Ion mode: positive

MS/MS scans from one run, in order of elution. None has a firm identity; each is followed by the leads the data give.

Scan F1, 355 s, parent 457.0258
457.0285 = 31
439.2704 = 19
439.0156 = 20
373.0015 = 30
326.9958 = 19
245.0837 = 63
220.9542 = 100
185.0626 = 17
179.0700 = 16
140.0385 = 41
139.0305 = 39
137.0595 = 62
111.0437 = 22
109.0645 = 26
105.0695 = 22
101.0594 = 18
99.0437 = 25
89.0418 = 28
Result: Neutral losses: H2O to 439.0156. Fragments with one fitting formula: 109.0645 C7H9O+, 105.0695 C8H9+, 101.0594 C5H9O2+.

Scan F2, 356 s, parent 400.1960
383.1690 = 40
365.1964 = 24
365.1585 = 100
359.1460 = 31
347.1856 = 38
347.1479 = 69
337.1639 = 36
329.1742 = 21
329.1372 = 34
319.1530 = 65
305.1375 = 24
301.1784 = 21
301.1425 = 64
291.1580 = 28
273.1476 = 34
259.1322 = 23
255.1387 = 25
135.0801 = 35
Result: Ion C19H30NO8+, likely [M+NH4]+ of C19H26O8; structure open. Confidence 0.89.
Fragment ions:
- 135.0801: C9H11O+
- 255.1387: C17H19O2+
- 259.1322: C16H19O3+
- 273.1476: C17H21O3+
- 291.1580: C17H23O4+
- 301.1425: C18H21O4+
- 305.1375: C17H21O5+
- 319.1530: C18H23O5+
- 329.1372: C19H21O5+
- 337.1639: C18H25O6+
- 347.1479: C19H23O6+
- 365.1585: C19H25O7+
- 383.1690: C19H27O8+

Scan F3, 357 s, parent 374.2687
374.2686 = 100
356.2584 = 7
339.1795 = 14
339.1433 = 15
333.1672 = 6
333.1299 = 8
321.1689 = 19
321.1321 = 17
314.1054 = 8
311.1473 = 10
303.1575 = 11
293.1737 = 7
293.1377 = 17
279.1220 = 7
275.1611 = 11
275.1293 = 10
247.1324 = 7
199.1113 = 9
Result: Ion C23H36NO3+, likely [M+H]+ of C23H35NO3; structure open.

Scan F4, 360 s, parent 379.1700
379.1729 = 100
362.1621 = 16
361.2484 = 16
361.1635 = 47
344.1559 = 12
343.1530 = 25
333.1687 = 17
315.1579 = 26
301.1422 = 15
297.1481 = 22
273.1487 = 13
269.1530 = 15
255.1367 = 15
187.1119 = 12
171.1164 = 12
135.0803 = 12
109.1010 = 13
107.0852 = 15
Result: Fragments with one fitting formula: 171.1164 C13H15+, 135.0803 C9H11O+, 109.1010 C8H13+, 107.0852 C8H11+.

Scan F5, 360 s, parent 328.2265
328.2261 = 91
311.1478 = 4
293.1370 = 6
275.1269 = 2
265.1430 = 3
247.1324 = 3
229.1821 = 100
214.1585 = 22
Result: Ion formula probably C21H30NO2+. Confidence 0.80.
Fragment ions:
- 214.1585: C15H20N+
- 229.1821: C16H23N+•
- 328.2261: precursor

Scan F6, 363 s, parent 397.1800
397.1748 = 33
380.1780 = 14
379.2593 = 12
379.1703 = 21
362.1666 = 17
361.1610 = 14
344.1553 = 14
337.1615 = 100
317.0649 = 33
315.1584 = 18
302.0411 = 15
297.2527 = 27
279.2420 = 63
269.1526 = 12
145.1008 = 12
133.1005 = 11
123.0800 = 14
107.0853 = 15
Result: Neutral losses: H2O to 379.1703. Fragments with one fitting formula: 145.1008 C11H13+, 133.1005 C10H13+, 107.0853 C8H11+.

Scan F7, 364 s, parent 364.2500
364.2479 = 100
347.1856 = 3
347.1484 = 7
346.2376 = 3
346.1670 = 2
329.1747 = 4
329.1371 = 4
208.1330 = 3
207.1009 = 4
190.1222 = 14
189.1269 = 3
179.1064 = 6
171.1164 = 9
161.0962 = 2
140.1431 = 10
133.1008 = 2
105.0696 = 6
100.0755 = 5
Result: Ion formula probably C21H34NO4+. Confidence 0.77.
Fragment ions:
- 100.0755: C5H10NO+
- 105.0696: C8H9+
- 133.1008: C10H13+
- 140.1431: C9H18N+
- 161.0962: C11H13O+
- 171.1164: C13H15+
- 179.1064: C11H15O2+
- 189.1269: C13H17O+
- 190.1222: C12H16NO+
- 207.1009: C12H15O3+
- 208.1330: C12H18NO2+
- 346.2376: C21H32NO3+
- 364.2479: precursor

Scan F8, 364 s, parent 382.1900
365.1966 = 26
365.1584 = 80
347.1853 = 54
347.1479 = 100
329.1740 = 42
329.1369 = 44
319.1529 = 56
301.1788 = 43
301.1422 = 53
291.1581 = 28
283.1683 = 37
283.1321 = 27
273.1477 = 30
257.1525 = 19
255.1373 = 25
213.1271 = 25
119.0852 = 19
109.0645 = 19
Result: Likely metal adduct ion. Confidence 0.83.

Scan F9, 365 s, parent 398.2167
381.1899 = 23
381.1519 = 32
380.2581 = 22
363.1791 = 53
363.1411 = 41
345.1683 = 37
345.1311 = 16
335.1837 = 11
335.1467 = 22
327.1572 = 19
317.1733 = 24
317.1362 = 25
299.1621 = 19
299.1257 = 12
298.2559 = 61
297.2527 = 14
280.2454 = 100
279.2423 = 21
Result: Ion formula C20H32NO7+; adduct and structure open. A better scan would help confirm this.

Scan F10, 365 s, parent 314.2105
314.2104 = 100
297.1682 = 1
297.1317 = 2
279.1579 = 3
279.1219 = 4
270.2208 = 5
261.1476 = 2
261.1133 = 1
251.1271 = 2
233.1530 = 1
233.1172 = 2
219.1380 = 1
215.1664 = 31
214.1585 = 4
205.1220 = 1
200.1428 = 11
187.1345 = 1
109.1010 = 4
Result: Ion C20H28NO2+, likely [M+H]+ of C20H27NO2; structure open. Confidence 0.71.
Fragment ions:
- 109.1010: C8H13+
- 200.1428: C14H18N+
- 214.1585: C15H20N+
- 215.1664: C15H21N+•
- 233.1530: C15H21O2+
- 270.2208: C19H28N+
- 314.2104: precursor

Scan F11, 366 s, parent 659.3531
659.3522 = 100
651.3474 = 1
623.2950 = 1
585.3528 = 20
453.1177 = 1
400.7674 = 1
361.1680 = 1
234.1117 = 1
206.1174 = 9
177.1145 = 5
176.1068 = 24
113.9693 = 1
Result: Neutral losses: C2H2O3 to 585.3528. Formula candidates: C35H51N2O10+ (81% of fragment height).

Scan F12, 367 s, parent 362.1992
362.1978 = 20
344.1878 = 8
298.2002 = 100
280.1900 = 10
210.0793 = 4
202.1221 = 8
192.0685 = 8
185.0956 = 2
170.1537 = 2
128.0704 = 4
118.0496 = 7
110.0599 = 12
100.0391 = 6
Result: Formula candidates: C17H32NO5S+ (89% of fragment height). Top candidate: [M+H]+ of C17H31NO5S. Under C17H32NO5S+: fragments: 344.1878 C17H30NO4S+, 298.2002 C16H28NO4+, 280.1900 C16H26NO3+, 210.0793 C7H16NO4S+, 192.0685 C7H14NO3S+, 118.0496 C4H8NO3+, 110.0599 C6H8NO+, 100.0391 C4H6NO2+.

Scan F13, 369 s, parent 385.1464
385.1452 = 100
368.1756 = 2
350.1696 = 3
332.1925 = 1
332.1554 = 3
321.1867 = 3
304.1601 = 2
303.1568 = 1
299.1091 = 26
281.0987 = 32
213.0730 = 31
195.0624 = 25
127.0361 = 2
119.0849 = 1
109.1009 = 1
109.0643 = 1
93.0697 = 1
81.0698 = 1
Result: Likely CC(O)CC(=O)OC(C)CC(=O)OC(C)CC(=O)OC(C)CC(=O)O (C16H26O9, [M+Na]+). Class: Carboxylic acids and derivatives. Confidence 0.77.
Fragment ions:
- 81.0698: C6H9+
- 109.0643: C7H9O+
- 119.0849: C9H11+
- 127.0361: C4H8NaO3+
- 195.0624: C8H12NaO4+
- 213.0730: C8H14NaO5+
- 281.0987: C12H18NaO6+
- 299.1091: C12H20NaO7+
- 385.1452: precursor
Candidates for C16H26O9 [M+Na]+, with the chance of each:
- CC(O)CC(=O)OC(C)CC(=O)OC(C)CC(=O)OC(C)CC(=O)O: 77%
- other: 23%

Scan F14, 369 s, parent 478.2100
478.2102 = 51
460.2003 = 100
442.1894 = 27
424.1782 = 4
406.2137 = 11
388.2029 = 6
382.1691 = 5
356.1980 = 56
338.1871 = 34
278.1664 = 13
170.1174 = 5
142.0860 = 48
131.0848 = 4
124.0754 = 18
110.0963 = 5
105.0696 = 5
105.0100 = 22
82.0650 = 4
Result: Neutral losses: H2O to 460.2003, 2 H2O to 442.1894. Fragments with one fitting formula: 170.1174 C9H16NO2+, 142.0860 C7H12NO2+, 124.0754 C7H10NO+, 105.0696 C8H9+. Formula candidates: C23H33N3O6P+ (97% of fragment height); C24H33ClN3O5+ (100% of fragment height).

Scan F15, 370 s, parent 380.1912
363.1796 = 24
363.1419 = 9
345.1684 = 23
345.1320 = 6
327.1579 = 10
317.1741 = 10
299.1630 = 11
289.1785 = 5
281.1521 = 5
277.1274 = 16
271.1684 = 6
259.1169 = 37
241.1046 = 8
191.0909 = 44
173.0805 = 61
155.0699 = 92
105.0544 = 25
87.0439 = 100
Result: [M+NH4]+ of C16H26O9; best candidate, uncertain: CC(O)CC(=O)OC(C)CC(=O)OC(C)CC(=O)OC(C)CC(=O)O. Class: Carboxylic acids and derivatives. Confidence 0.70.
Fragment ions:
- 87.0439: C4H7O2+
- 105.0544: C4H9O3+
- 155.0699: C8H11O3+
- 173.0805: C8H13O4+
- 191.0909: C8H15O5+
- 259.1169: C12H19O6+
- 277.1274: C12H21O7+
Candidates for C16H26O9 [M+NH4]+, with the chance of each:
- CC(O)CC(=O)OC(C)CC(=O)OC(C)CC(=O)OC(C)CC(=O)O: 70%
- other: 30%

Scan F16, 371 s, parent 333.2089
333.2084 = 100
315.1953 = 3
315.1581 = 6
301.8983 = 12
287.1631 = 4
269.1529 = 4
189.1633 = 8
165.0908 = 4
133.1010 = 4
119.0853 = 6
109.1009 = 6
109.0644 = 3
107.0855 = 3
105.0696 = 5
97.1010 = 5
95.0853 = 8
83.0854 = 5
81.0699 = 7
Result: Fragments with one fitting formula: 133.1010 C10H13+, 119.0853 C9H11+, 109.1009 C8H13+, 109.0644 C7H9O+, 107.0855 C8H11+, 105.0696 C8H9+, 97.1010 C7H13+, 95.0853 C7H11+, 83.0854 C6H11+, 81.0699 C6H9+.

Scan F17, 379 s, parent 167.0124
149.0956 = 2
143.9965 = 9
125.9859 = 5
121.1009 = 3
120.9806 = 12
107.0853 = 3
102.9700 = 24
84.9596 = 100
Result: Likely inorganic or metal-containing ion. Confidence 0.80.

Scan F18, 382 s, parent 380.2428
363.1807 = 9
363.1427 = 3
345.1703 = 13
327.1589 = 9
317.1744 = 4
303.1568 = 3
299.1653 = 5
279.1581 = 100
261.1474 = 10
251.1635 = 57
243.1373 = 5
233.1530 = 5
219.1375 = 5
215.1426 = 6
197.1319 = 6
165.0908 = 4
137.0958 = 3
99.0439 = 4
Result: Formula candidates: C21H34NO5+ (67% of fragment height).

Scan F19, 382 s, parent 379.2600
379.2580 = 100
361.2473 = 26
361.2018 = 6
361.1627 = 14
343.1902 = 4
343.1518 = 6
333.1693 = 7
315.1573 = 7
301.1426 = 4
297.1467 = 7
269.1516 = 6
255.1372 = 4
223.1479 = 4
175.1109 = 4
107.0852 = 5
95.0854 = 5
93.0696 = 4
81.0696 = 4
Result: Ion formula probably C21H35N2O4+. Confidence 0.59.
Fragment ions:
- 81.0696: C6H9+
- 93.0696: C7H9+
- 95.0854: C7H11+
- 107.0852: C8H11+
- 175.1109: C12H15O+
- 361.2473: C21H33N2O3+
- 379.2580: precursor

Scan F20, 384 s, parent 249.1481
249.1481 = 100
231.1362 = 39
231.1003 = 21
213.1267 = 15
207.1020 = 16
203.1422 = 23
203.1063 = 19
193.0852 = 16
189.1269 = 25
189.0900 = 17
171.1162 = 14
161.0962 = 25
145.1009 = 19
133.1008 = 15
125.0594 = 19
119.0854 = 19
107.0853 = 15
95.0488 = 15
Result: Ion C15H21O3+, likely [M+H]+ of C15H20O3; structure open. Class: Prenol lipids. Confidence 0.80.
Fragment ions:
- 95.0488: C6H7O+
- 107.0853: C8H11+
- 119.0854: C9H11+
- 125.0594: C7H9O2+
- 133.1008: C10H13+
- 145.1009: C11H13+
- 161.0962: C11H13O+
- 171.1162: C13H15+
- 189.0900: C12H13O2+
- 189.1269: C13H17O+
- 193.0852: C11H13O3+
- 203.1063: C13H15O2+
- 203.1422: C14H19O+
- 207.1020: C12H15O3+
- 213.1267: C15H17O+
- 249.1481: precursor

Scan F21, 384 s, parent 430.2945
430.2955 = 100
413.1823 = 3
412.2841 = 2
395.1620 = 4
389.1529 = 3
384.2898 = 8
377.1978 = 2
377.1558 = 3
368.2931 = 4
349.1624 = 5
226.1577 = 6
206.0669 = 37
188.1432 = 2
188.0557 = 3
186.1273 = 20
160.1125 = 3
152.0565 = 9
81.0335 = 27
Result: Ion formula probably C26H40NO4+. Confidence 0.72.
Fragment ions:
- 81.0335: C5H5O+
- 160.1125: C11H14N+
- 186.1273: C13H16N+
- 188.1432: C13H18N+
- 226.1577: C16H20N+
- 368.2931: C25H38NO+
- 384.2898: C25H38NO2+
- 412.2841: C26H38NO3+
- 430.2955: precursor

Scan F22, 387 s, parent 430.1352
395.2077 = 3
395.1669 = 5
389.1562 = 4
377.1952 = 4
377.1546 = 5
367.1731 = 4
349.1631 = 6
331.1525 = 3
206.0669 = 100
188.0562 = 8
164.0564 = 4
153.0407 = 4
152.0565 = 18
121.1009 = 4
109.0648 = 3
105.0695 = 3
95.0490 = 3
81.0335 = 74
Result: Fragments with one fitting formula: 81.0335 C5H5O+. Formula candidates: C19H28NO6S2+ (79% of fragment height).

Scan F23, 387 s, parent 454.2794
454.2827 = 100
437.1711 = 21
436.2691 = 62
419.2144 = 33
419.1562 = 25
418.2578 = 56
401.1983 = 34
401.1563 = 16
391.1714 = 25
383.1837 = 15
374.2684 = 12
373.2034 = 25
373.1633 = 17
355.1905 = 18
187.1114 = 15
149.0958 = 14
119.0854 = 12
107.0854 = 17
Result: Neutral losses: H2O to 436.2691, 2 H2O to 418.2578. Fragments with one fitting formula: 149.0958 C10H13O+, 119.0854 C9H11+, 107.0854 C8H11+.

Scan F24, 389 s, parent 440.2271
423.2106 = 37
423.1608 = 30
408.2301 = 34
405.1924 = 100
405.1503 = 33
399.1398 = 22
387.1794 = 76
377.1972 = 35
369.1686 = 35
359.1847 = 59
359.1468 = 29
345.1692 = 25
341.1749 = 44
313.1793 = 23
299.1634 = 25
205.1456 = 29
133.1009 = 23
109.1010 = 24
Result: Ion formula C22H34NO8+; adduct and structure open. Confidence 1.00.
Fragment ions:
- 109.1010: C8H13+
- 133.1009: C10H13+
- 205.1456: C13H19NO+•
- 299.1634: C19H23O3+
- 313.1793: C20H25O3+
- 341.1749: C21H25O4+
- 345.1692: C20H25O5+
- 359.1468: C20H23O6+
- 359.1847: C21H27O5+
- 369.1686: C22H25O5+
- 387.1794: C22H27O6+

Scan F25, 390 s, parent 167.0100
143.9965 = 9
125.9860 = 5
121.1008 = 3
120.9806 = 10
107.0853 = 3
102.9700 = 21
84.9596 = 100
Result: Likely calcium adduct ion: CaC3H8N2O2Na+. Confidence 0.86.
